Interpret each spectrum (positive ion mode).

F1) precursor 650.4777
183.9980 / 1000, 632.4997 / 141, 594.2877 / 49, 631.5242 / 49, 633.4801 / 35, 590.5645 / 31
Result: Ion formula probably C34H69NO8P+. This scan alone may not settle the call. Much of the strong signal is not assigned to this ion. Retention time: 14.1 min.

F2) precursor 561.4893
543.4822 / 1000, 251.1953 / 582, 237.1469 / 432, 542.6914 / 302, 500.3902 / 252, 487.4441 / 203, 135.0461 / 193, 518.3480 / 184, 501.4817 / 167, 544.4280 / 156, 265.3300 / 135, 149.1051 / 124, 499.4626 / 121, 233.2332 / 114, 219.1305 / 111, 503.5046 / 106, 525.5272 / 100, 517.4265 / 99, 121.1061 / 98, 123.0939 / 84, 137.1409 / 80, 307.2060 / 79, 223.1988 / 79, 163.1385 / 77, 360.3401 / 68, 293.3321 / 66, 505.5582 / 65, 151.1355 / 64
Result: Ion formula probably C36H65O4+. Much of the strong signal is not assigned to this ion. Retention time: 14.1 min.

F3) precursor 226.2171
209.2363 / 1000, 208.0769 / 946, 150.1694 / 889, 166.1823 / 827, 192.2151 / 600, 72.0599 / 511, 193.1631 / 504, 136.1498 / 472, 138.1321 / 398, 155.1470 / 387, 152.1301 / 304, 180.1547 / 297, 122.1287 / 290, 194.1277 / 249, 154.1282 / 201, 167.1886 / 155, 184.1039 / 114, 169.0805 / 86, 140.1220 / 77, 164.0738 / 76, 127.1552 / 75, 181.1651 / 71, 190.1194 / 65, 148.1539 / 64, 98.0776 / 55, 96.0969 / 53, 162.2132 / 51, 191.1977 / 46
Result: Ion formula probably C14H28NO+. This ion alone may not settle the call. Much of the strong signal is not assigned to this ion. Retention time: 14.1 min.

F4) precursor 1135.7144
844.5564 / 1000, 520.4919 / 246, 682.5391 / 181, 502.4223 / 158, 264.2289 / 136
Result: Ion C57H103N2O20+, likely [M+H-H2O]+ of C57H104N2O21; structure open. This scan alone may not settle the call. Retention time: 14.4 min.
Structure candidates for C57H104N2O21 [M+H-H2O]+, most likely first: GM3 d18:1/16:0, CCCCCCCCCCCCCC=CC(O)C(COC1OC(CO)C(OC2OC(CO)C(O)C(OC3(C(=O)O)CC(O)C(NC(C)=O)C(C(O)C(O)CO)O3)C2O)C(O)C1O)NC(=O)CCCCCCCCCCCCCCC (0.21) | something else (0.79)

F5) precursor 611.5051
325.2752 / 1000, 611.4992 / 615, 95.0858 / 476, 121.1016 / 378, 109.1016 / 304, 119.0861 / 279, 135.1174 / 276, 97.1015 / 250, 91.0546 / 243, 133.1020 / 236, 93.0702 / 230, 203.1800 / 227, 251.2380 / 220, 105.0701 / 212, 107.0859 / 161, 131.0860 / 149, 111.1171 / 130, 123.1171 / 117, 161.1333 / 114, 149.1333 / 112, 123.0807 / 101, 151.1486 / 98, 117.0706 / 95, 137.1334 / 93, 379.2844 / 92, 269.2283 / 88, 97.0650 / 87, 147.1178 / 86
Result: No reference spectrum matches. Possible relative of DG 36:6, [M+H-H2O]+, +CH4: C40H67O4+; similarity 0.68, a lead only. Ranked ion formulas (unconfirmed): C40H67O4+ (100% of fragment height). If right, neutral C40H66O4, [M+H]+. If C40H67O4+: assigned ions: 379.2844 C23H39O4+, 325.2752 C20H37O3+, 269.2283 C20H29+, 251.2380 C17H31O+, 203.1800 C15H23+, 161.1333 C12H17+, 151.1486 C11H19+, 149.1333 C11H17+, 147.1178 C11H15+, 137.1334 C10H17+, 135.1174 C10H15+, 133.1020 C10H13+, 131.0860 C10H11+, 123.1171 C9H15+, 123.0807 C8H11O+, 121.1016 C9H13+, 119.0861 C9H11+, 117.0706 C9H9+, 111.1171 C8H15+, 109.1016 C8H13+, 107.0859 C8H11+, 105.0701 C8H9+, 97.1015 C7H13+, 97.0650 C6H9O+, 95.0858 C7H11+, 93.0702 C7H9+, 91.0546 C7H7+. Retention time: 14.4 min.

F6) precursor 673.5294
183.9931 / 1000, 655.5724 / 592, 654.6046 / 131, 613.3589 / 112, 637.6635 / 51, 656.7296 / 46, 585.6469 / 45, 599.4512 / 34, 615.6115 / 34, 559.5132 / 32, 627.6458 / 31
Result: Ion formula probably C37H74N2O6P+. Retention time: 14.4 min.
Peak assignments: 183.9931 = C7H5O4P+•

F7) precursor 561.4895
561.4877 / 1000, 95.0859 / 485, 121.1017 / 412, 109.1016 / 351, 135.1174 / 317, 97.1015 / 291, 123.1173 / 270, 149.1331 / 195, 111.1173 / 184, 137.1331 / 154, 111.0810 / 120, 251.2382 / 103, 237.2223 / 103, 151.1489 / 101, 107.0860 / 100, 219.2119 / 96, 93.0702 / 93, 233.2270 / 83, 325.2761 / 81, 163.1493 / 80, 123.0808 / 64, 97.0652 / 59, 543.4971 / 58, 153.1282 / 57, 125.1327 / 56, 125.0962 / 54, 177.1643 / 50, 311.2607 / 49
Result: Ion formula probably C36H65O4+. Retention time: 14.5 min.
Peak assignments: 561.4877 = C36H65O4+ (precursor) | 325.2761 = C20H37O3+ | 311.2607 = C19H35O3+ | 251.2382 = C17H31O+ | 237.2223 = C16H29O+ | 233.2270 = C17H29+ | 219.2119 = C16H27+ | 177.1643 = C13H21+ | 163.1493 = C12H19+ | 153.1282 = C10H17O+ | 151.1489 = C11H19+ | 149.1331 = C11H17+ | 137.1331 = C10H17+ | 135.1174 = C10H15+ | 125.1327 = C9H17+ | 125.0962 = C8H13O+ | 123.1173 = C9H15+ | 123.0808 = C8H11O+ | 121.1017 = C9H13+ | 111.1173 = C8H15+ | 111.0810 = C7H11O+ | 109.1016 = C8H13+ | 107.0860 = C8H11+ | 97.1015 = C7H13+ | 97.0652 = C6H9O+ | 95.0859 = C7H11+ | 93.0702 = C7H9+

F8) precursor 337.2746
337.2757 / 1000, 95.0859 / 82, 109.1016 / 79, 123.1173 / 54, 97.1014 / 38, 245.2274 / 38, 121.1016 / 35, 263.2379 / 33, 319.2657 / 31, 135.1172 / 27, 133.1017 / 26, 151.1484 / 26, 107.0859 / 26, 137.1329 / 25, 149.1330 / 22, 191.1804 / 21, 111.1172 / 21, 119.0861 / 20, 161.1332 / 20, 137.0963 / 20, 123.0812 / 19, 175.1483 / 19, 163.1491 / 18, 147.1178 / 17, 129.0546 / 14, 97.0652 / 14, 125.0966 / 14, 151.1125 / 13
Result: A weak lead: MG 18:2, C21H38O4, [M+H-H2O]+. Retention time: 14.7 min.
Peak assignments: 337.2757 = C21H37O3+ (precursor) | 319.2657 = C21H35O2+ loss of H2O | 263.2379 = C18H31O+ loss of C3H6O2 | 245.2274 = C18H29+ loss of C3H8O3 | 191.1804 = C14H23+ | 175.1483 = C13H19+ | 163.1491 = C12H19+ | 161.1332 = C12H17+ | 151.1484 = C11H19+ | 151.1125 = C10H15O+ | 149.1330 = C11H17+ | 147.1178 = C11H15+ | 137.1329 = C10H17+ | 137.0963 = C9H13O+ | 135.1172 = C10H15+ | 133.1017 = C10H13+ | 129.0546 = C6H9O3+ | 125.0966 = C8H13O+ | 123.1173 = C9H15+ | 123.0812 = C8H11O+ | 121.1016 = C9H13+ | 119.0861 = C9H11+ | 111.1172 = C8H15+ | 109.1016 = C8H13+ | 107.0859 = C8H11+ | 97.1014 = C7H13+ | 97.0652 = C6H9O+ | 95.0859 = C7H11+

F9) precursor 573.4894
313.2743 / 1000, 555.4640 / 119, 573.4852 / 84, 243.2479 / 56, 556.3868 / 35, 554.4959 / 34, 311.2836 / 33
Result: Ion formula probably C37H65O4+. Retention time: 14.7 min.
Peak assignments: 573.4852 = C37H65O4+ (precursor) | 313.2743 = C19H37O3+

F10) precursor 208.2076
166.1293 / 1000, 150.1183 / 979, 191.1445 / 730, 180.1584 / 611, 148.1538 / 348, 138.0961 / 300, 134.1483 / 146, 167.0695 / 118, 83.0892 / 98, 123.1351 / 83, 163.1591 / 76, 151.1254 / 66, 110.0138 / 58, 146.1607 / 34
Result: Ion formula probably C14H26N+. This scan alone may not settle the call. Much of the strong signal is not assigned to this ion. Retention time: 14.8 min.

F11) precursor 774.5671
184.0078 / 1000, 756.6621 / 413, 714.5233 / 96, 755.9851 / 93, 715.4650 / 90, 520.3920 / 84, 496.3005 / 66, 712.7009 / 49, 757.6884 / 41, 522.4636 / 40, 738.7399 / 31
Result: Probably PS 36:0, C42H82NO10P, as [M+H-H2O]+. Retention time: 14.8 min.
Peak assignments: 522.4636 = C29H65NO4P+

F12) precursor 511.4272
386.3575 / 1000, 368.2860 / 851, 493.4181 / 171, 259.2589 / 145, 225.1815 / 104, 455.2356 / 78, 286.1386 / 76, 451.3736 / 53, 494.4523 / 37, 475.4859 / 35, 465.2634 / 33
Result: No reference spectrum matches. Ranked ion formulas (unconfirmed): C33H55N2O2+ (44% of fragment height). If right, neutral C33H54N2O2, [M+H]+. Neutral losses: H2O to 493.4181. Retention time: 14.8 min.

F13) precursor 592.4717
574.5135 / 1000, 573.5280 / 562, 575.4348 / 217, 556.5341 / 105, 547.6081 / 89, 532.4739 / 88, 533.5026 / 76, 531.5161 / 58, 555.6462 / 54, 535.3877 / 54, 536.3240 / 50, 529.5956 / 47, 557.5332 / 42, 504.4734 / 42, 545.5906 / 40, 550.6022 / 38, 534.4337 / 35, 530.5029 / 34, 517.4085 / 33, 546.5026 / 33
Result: Composition C32H67NO6P+; not identified further. This scan alone may not settle the call. Much of the strong signal is not assigned to this ion. Retention time: 15.0 min.

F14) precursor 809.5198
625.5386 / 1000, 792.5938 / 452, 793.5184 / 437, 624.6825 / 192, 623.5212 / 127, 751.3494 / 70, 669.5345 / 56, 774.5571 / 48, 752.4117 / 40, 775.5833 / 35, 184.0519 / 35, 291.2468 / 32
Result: A weak lead: PI 32:1, C41H77O13P, [M+H]+. This ion alone may not settle the call. Retention time: 15.0 min.
Peak assignments: 669.5345 = C39H73O8+ | 625.5386 = C38H73O6+ | 623.5212 = C38H72O4P+

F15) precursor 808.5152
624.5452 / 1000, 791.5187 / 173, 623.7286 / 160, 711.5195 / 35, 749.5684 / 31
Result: Composition C44H75NO10P+; not identified further. This scan alone may not settle the call. Retention time: 15.1 min.

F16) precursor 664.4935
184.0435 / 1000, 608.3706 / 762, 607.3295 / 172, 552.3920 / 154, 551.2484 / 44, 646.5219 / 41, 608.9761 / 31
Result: Ion formula probably C35H71NO8P+. Retention time: 15.1 min.

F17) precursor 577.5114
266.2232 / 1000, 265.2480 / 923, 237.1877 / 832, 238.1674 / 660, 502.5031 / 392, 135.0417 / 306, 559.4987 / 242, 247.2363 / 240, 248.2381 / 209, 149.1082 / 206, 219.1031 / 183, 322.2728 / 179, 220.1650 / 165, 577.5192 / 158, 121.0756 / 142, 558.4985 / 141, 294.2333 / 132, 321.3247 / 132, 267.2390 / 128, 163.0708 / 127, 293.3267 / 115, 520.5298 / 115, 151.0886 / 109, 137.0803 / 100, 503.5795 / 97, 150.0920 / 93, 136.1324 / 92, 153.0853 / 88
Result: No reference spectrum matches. No confident formula. Retention time: 15.2 min.

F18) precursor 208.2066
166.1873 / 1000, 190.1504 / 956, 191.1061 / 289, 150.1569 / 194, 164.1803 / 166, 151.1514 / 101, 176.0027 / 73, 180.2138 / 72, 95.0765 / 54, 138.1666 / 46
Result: Ion formula probably C14H26N+. Much of the strong signal is not assigned to this ion. Retention time: 15.3 min.

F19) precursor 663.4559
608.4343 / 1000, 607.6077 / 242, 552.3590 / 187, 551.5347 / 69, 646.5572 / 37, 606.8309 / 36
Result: [M+H]+ of C42H63O4P, probably Tris(2,4-di-tert-butylphenyl)phosphate, CC(C)(C)c1ccc(OP(=O)(Oc2ccc(C(C)(C)C)cc2C(C)(C)C)Oc2ccc(C(C)(C)C)cc2C(C)(C)C)c(C(C)(C)C)c1. Likely class: Organic phosphoric acids and derivatives. This scan alone may not settle the call. Retention time: 15.4 min.
Peak assignments: 608.4343 = C39H61O3P+•
Structure candidates for C42H63O4P [M+H]+, most likely first: Tris(2,4-di-tert-butylphenyl)phosphate, CC(C)(C)c1ccc(OP(=O)(Oc2ccc(C(C)(C)C)cc2C(C)(C)C)Oc2ccc(C(C)(C)C)cc2C(C)(C)C)c(C(C)(C)C)c1 (0.77) | something else (0.23)

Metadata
Source: Homo sapiens
Acquired on: LTQ Orbitrap Velos
Preparation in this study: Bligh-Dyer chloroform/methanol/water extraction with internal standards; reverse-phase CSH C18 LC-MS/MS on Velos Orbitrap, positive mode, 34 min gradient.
Strain: HEK293T-ACE2
Material: cells
Time: 24 h
Treatment: mock infection
Dataset: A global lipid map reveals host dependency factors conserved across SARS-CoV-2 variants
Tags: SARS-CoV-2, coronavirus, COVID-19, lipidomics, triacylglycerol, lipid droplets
